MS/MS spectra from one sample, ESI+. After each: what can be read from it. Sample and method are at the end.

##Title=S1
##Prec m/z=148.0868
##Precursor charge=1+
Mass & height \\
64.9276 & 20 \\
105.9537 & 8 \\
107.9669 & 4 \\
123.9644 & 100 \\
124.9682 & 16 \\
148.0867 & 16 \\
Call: Best ion formula, uncertain: C8H10N3+. This spectrum alone may not be enough to confirm it. Much of the strong signal is not assigned to this ion. tR 2.7 min.

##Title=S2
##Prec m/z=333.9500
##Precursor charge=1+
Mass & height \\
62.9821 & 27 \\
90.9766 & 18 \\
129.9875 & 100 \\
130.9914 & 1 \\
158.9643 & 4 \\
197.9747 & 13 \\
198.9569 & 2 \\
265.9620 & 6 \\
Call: Likely inorganic or metal-containing ion. tR 2.6 min.

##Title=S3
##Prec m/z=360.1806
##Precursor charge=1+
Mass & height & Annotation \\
55.9514 & 1 &  \\
71.9800 & 2 &  \\
91.0539 & 2 &  \\
95.0855 & 2 &  \\
105.0336 & 42 & C7H5O+ \\
163.0754 & 100 & C10H11O2+ (loss of C10H15NO3) \\
164.0789 & 9 &  \\
273.3409 & 2 &  \\
319.2249 & 3 &  \\
Call: Tentatively Di(propylene glycol) dibenzoate, CC(COCC(C)OC(=O)c1ccccc1)OC(=O)c1ccccc1 (C20H22O5, [M+NH4]+). Class: Benzene and substituted derivatives. tR 2.6 min.
Structure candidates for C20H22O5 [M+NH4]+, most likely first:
  Di(propylene glycol) dibenzoate, CC(COCC(C)OC(=O)c1ccccc1)OC(=O)c1ccccc1 0.63
  2-(2-benzoyloxypropoxy)propyl benzoate, CC(COC(=O)c1ccccc1)OCC(C)OC(=O)c1ccccc1 0.14
  2-(1-benzoyloxypropan-2-yloxy)propyl benzoate, CC(COC(=O)c1ccccc1)OC(C)COC(=O)c1ccccc1 0.06
  3-(3-benzoyloxypropoxy)propyl benzoate, O=C(OCCCOCCCOC(=O)c1ccccc1)c1ccccc1 0.04
  other 0.13

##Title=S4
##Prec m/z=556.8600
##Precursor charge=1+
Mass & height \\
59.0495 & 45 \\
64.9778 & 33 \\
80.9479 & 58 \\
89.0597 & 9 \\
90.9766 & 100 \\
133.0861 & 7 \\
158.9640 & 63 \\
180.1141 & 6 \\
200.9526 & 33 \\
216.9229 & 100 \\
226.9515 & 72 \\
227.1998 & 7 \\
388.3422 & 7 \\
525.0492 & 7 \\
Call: Likely inorganic or metal-containing ion. tR 2.6 min.

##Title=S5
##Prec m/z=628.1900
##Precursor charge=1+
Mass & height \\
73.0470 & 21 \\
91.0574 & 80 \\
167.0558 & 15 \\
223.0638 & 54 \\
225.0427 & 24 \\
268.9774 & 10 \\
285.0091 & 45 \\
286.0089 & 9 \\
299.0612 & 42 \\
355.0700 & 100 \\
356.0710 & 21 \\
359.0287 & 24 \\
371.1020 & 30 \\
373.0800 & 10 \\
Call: Likely siloxane background ion. tR 2.8 min.

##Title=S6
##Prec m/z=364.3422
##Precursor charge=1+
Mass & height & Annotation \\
57.0703 & 26 & C4H9+ \\
64.9778 & 4 &  \\
69.0703 & 2 &  \\
71.0858 & 28 & C5H11+ \\
83.0857 & 3 &  \\
85.1013 & 16 & C6H13+ \\
89.0597 & 100 &  \\
90.9765 & 7 &  \\
107.0701 & 4 & C4H11O3+ \\
111.9047 & 2 &  \\
129.9877 & 2 &  \\
133.0858 & 20 &  \\
151.0965 & 72 & C6H15O4+ \\
347.3150 & 12 & C20H43O4+ (loss of NH3) \\
Call: [M+NH4]+ of C20H42O4; probably 2-[2-(2-tetradecoxyethoxy)ethoxy]ethanol, CCCCCCCCCCCCCCOCCOCCOCCO or a near isomer. Class: Organooxygen compounds. tR 2.8 min.
Structure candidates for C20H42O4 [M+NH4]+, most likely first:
  2-[2-(2-tetradecoxyethoxy)ethoxy]ethanol, CCCCCCCCCCCCCCOCCOCCOCCO 0.70
  other 0.30

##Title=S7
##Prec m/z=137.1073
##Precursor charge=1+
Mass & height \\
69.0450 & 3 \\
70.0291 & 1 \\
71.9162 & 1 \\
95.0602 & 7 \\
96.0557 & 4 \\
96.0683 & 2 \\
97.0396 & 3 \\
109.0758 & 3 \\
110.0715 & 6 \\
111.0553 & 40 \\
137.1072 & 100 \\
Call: The ion is C8H13N2+. tR 2.9 min.

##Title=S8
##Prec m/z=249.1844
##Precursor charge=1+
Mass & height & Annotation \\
57.0704 & 14 & C4H9+ (loss of C12H16O2) \\
79.0546 & 3 & C6H7+ (loss of C10H18O2) \\
81.0700 & 20 & C6H9+ (loss of C10H16O2) \\
87.0192 & 3 &  \\
95.0858 & 3 & C7H11+ (loss of C9H14O2) \\
137.0601 & 5 & C8H9O2+ (loss of C8H16) \\
145.8717 & 3 &  \\
177.8840 & 3 &  \\
193.1223 & 53 & C12H17O2+ (loss of C4H8) \\
249.1846 & 100 & C16H25O2+ precursor \\
Call: [M+H]+ of C16H24O2, probably 3',5'-Bis(tert-butyl)-4'-hydroxyacetophenone, CC(=O)c1cc(C(C)(C)C)c(O)c(C(C)(C)C)c1. tR 2.5 min.
Structure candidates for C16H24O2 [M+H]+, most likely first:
  3',5'-Bis(tert-butyl)-4'-hydroxyacetophenone, CC(=O)c1cc(C(C)(C)C)c(O)c(C(C)(C)C)c1 0.73
  1-(3,5-ditert-butyl-2-hydroxyphenyl)ethanone, CC(=O)c1cc(C(C)(C)C)cc(C(C)(C)C)c1O 0.03
  7-tert-butyl-2,2,8-trimethyl-3,4-dihydrochromen-6-ol, Cc1c2c(cc(O)c1C(C)(C)C)CCC(C)(C)O2 0.03
  other 0.21

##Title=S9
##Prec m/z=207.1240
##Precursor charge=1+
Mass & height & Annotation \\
73.0650 & 5 & C4H9O+ (loss of C6H6N4) \\
80.9479 & 12 &  \\
83.0605 & 15 & C4H7N2+ (loss of C6H8N2O) \\
84.0445 & 3 &  \\
87.8683 & 2 &  \\
124.0869 & 27 & C6H10N3+ (loss of C4H5NO) \\
140.0683 & 3 &  \\
148.0869 & 13 & C8H10N3+ (loss of C2H5NO) \\
149.0600 & 13 &  \\
165.1136 & 100 & C8H13N4+ (loss of C2H2O) \\
166.0975 & 13 & C8H12N3O+ (loss of C2H3N) \\
182.1191 & 2 &  \\
207.1245 & 13 & C10H15N4O+ precursor \\
Call: Ion C10H15N4O+, likely [M+H]+ of C10H14N4O; structure open. tR 2.6 min.

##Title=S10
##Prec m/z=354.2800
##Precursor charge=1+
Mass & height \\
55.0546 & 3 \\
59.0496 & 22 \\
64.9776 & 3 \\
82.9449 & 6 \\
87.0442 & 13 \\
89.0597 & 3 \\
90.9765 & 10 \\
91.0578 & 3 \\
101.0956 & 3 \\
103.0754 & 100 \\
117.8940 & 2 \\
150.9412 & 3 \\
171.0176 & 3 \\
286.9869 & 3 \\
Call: Not annotated. tR 2.7 min.

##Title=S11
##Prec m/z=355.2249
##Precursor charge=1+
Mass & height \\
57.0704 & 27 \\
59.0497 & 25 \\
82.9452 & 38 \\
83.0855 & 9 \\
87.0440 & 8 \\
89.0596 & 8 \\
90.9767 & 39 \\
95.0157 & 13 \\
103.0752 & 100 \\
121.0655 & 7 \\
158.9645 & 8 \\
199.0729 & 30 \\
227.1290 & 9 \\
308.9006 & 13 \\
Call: Not annotated. tR 2.5 min.

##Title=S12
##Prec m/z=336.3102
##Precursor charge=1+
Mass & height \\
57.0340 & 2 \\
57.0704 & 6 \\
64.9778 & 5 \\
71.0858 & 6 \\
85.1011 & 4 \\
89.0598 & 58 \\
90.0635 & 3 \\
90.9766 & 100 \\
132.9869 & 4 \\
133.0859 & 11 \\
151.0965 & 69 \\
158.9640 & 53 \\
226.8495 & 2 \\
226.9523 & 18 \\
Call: The ion is C18H42NO4+. Much of the strong signal is not assigned to this ion. tR 2.6 min.

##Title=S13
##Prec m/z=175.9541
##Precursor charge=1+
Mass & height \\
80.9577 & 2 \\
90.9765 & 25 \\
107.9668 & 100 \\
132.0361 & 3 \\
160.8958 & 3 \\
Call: Likely inorganic or metal-containing ion. tR 2.7 min.

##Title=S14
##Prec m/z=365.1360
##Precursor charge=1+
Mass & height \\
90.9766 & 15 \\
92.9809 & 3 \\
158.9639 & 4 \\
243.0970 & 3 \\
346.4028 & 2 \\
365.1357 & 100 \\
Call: Best ion formula, uncertain: C20H22NaO5+. This ion alone may not settle the call. tR 2.5 min.

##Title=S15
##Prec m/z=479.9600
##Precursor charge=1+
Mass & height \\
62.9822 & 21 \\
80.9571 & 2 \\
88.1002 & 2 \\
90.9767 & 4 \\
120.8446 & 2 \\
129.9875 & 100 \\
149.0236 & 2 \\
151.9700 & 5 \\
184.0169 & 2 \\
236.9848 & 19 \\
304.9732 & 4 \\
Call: Likely inorganic or metal-containing ion. tR 2.8 min.

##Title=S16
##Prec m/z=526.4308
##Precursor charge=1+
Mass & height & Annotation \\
57.0704 & 26 & C4H9+ \\
64.9779 & 4 &  \\
71.0858 & 32 & C5H11+ \\
73.0650 & 4 & C4H9O+ \\
85.1013 & 18 & C6H13+ \\
89.0597 & 100 &  \\
90.9770 & 6 &  \\
129.9875 & 29 &  \\
133.0860 & 51 &  \\
177.1124 & 17 &  \\
239.1512 & 4 &  \\
327.2016 & 12 & C14H31O8+ (loss of C13H29N) \\
447.3472 & 3 &  \\
509.4061 & 6 & C27H57O8+ (loss of NH3) \\
Call: Tentatively CCCCCCCCCCCCCOCCOCCOCCOCCOCCOCCOCCO or a related isomer (C27H56O8, [M+NH4]+). Class: Organooxygen compounds. tR 2.7 min.
Structure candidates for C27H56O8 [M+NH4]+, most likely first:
  CCCCCCCCCCCCCOCCOCCOCCOCCOCCOCCOCCO 0.69
  CC(C)CCCCCCCCCCOCCOCCOCCOCCOCCOCCOCCO 0.04
  other 0.27

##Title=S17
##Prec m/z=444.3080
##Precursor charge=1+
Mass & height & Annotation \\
55.0548 & 15 & C4H7+ \\
57.0703 & 42 & C4H9+ \\
59.0496 & 5 & C3H7O+ \\
83.0856 & 26 & C6H11+ \\
90.9766 & 6 &  \\
98.9838 & 8 & H4O4P+ \\
101.0961 & 37 & C6H13O+ \\
124.9998 & 5 & C2H6O4P+ \\
143.0107 & 14 & C2H8O5P+ \\
199.0729 & 100 & C6H16O5P+ \\
299.1613 & 77 & C12H28O6P+ (loss of C8H19NO) \\
300.1651 & 6 &  \\
399.2512 & 45 & C18H40O7P+ (loss of C2H7N) \\
400.2533 & 6 &  \\
Call: Ion C20H47NO7P+, likely [M+NH4]+ of C20H43O7P; structure open. Class: Organic phosphoric acids and derivatives. tR 2.6 min.

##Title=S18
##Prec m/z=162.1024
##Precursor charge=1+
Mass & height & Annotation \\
86.9005 & 4 &  \\
105.0337 & 8 &  \\
119.9834 & 5 &  \\
120.0553 & 5 & C6H6N3+ (loss of C3H6) \\
121.0892 & 5 & C8H11N+• \\
122.0712 & 6 & C6H8N3+ (loss of C3H4) \\
135.0915 & 4 & C8H11N2+ (loss of HCN) \\
162.1019 & 100 & C9H12N3+ precursor \\
Call: Ion C9H12N3+, likely [M+H]+ of C9H11N3; structure open. tR 2.7 min.

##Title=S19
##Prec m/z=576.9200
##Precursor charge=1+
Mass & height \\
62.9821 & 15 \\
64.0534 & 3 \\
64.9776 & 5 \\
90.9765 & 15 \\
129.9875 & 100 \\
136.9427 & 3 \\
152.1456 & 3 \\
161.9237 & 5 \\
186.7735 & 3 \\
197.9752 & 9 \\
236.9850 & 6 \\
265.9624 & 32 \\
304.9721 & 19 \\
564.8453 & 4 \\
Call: Likely inorganic or metal-containing ion. tR 2.9 min.

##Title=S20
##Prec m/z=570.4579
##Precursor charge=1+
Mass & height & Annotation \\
57.0703 & 23 & C4H9+ \\
64.9778 & 5 &  \\
71.0857 & 25 & C5H11+ \\
85.1012 & 15 & C6H13+ \\
87.0441 & 4 & C4H7O2+ \\
89.0597 & 100 & C4H9O2+ \\
90.9771 & 4 &  \\
93.9763 & 3 &  \\
117.0916 & 3 &  \\
129.9876 & 3 &  \\
133.0861 & 60 & C6H13O3+ \\
177.1122 & 14 & C8H17O4+ \\
241.8881 & 3 &  \\
371.2293 & 15 &  \\
Call: Tentatively CCCCCCCCCCCCCOCCOCCOCCOCCOCCOCCOCCOCCO or a related isomer (C29H60O9, [M+NH4]+). Class: Organooxygen compounds. tR 2.7 min.
Structure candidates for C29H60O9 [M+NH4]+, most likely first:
  CCCCCCCCCCCCCOCCOCCOCCOCCOCCOCCOCCOCCO 0.44
  CC(C)CCCCCCCCCCOCCOCCOCCOCCOCCOCCOCCOCCO 0.05
  CCCCCCCCCCCC(C)OCCOCCOCCOCCOCCOCCOCCOCCO 0.04
  other 0.47

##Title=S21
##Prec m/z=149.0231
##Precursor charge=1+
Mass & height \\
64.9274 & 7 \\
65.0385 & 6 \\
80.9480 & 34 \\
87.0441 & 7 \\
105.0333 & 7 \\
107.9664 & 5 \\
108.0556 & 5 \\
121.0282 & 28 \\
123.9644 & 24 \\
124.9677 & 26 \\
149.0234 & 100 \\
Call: Best ion formula, uncertain: C8H5O3+. tR 2.6 min.

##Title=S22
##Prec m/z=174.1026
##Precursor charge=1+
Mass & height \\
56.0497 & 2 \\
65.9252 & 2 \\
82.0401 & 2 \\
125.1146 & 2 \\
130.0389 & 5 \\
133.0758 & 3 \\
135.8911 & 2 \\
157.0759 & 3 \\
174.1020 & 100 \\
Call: Best ion formula, uncertain: C10H12N3+. tR 2.8 min.

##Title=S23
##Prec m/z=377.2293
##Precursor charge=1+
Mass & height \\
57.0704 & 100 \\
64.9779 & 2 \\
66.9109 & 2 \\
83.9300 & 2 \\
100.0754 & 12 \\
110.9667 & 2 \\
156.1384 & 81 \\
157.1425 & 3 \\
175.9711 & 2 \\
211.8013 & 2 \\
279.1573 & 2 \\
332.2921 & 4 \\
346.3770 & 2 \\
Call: Not annotated. tR 2.7 min.

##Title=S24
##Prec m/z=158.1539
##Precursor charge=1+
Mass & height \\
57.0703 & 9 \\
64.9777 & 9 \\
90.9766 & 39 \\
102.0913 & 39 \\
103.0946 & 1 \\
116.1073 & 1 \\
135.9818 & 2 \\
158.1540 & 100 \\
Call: Ion C9H20NO+, likely [M+H]+ of C9H19NO; structure open. tR 2.8 min.

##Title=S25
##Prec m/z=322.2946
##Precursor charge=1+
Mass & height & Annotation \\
57.0704 & 28 & C4H9+ \\
59.0497 & 3 &  \\
71.0858 & 24 & C5H11+ \\
83.0858 & 1 &  \\
85.1012 & 19 & C6H13+ \\
89.0597 & 100 &  \\
99.1167 & 2 &  \\
107.0702 & 8 & C4H11O3+ \\
107.9664 & 2 &  \\
133.0861 & 23 &  \\
151.0966 & 93 & C6H15O4+ (loss of C11H25N) \\
152.1001 & 2 &  \\
268.2729 & 2 &  \\
305.2677 & 10 & C17H37O4+ (loss of NH3) \\
Call: [M+NH4]+ of C17H36O4; probably 2-[2-(2-undecoxyethoxy)ethoxy]ethanol, CCCCCCCCCCCOCCOCCOCCO or a near isomer. Class: Organooxygen compounds. tR 2.6 min.
Structure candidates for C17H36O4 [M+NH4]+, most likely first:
  2-[2-(2-undecoxyethoxy)ethoxy]ethanol, CCCCCCCCCCCOCCOCCOCCO 0.72
  other 0.28

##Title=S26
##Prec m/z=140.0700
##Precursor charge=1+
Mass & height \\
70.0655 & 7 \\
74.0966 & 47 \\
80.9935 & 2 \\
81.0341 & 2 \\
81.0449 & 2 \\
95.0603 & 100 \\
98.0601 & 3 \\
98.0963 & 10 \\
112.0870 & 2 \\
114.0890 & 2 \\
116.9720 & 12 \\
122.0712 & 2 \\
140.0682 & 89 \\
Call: Unknown. tR 2.9 min.

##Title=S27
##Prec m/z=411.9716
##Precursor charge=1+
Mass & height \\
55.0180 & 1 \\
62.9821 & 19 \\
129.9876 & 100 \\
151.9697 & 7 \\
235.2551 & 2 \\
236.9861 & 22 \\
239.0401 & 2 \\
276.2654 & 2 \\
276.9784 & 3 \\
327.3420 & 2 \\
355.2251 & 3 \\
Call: Likely inorganic or metal-containing ion. tR 2.8 min.

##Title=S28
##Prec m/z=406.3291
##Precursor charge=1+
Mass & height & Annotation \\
91.0212 & 3 &  \\
127.9612 & 2 &  \\
129.9873 & 4 &  \\
153.8257 & 2 &  \\
262.2009 & 2 &  \\
264.8978 & 3 &  \\
273.3116 & 3 &  \\
360.3236 & 83 & C22H43NNaO+ (loss of CH2O2) \\
361.3273 & 11 &  \\
406.3291 & 100 & C23H45NNaO3+ precursor \\
Call: Ion C23H45NNaO3+, likely [M+Na]+ of C23H45NO3; structure open. tR 2.8 min.
Structure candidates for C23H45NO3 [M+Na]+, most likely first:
  Serinolamide A, CCCCCCCCCCCCCC=CCCC(=O)N(C)C(CO)COC 0.21
  11-(dodecanoylamino)undecanoic acid, CCCCCCCCCCCC(=O)NCCCCCCCCCCC(=O)O 0.05
  other 0.74

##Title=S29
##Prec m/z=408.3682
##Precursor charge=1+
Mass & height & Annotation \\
57.0704 & 19 & C4H9+ \\
64.9777 & 4 &  \\
71.0857 & 26 & C5H11+ \\
73.0655 & 4 &  \\
85.1012 & 16 & C6H13+ \\
89.0597 & 100 &  \\
107.0703 & 5 & C4H11O3+ \\
129.9875 & 6 &  \\
133.0859 & 40 &  \\
177.1120 & 7 &  \\
195.1228 & 39 & C8H19O5+ \\
368.1619 & 3 &  \\
391.3430 & 28 & C22H47O5+ (loss of NH3) \\
392.3428 & 3 &  \\
Call: Tentatively 2-[2-[2-(2-tetradecoxyethoxy)ethoxy]ethoxy]ethanol, CCCCCCCCCCCCCCOCCOCCOCCOCCO or a related isomer (C22H46O5, [M+NH4]+). Class: Organooxygen compounds. tR 2.8 min.
Structure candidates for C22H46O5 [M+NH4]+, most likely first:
  2-[2-[2-(2-tetradecoxyethoxy)ethoxy]ethoxy]ethanol, CCCCCCCCCCCCCCOCCOCCOCCOCCO 0.40
  other 0.60

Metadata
Instrument: Q Exactive
Method: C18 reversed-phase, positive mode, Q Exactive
Run type: blank
Data set: SEED - Hyperbaric
Accession: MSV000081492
